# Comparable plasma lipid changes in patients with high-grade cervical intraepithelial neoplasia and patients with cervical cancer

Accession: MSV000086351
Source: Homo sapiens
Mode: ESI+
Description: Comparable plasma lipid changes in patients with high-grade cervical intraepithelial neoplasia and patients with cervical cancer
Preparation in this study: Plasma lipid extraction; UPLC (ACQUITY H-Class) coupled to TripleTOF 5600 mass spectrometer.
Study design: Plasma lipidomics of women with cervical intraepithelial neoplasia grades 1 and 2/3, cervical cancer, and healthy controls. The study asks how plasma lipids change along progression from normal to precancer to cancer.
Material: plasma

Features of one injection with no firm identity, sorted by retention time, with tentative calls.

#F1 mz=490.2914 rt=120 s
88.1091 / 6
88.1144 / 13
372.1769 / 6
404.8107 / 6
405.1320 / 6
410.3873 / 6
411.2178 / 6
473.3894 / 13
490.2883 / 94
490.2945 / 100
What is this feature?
Tentative composition C22H46NNaO7P+. This scan alone may not settle the call.

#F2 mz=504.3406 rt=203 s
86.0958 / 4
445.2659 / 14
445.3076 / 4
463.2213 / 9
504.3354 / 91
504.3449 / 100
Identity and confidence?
Tentative composition C26H51NO6P+.

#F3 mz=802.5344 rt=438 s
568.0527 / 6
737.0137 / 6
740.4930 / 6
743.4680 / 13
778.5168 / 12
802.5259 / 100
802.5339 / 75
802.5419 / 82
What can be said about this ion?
Tentative composition C44H78NNaO8P+.

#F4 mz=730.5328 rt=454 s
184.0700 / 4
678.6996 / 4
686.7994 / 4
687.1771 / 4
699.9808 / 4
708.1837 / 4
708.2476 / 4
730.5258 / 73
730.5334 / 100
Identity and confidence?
Tentative composition C40H77NO8P+.

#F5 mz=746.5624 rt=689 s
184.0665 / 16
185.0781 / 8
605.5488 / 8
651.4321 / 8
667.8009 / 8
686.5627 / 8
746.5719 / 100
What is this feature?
Tentative composition C41H81NO8P+. Class: Glycerophospholipids. Confidence 0.82.
Annotated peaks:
605.5488 = C39H73O4+
746.5719 = precursor
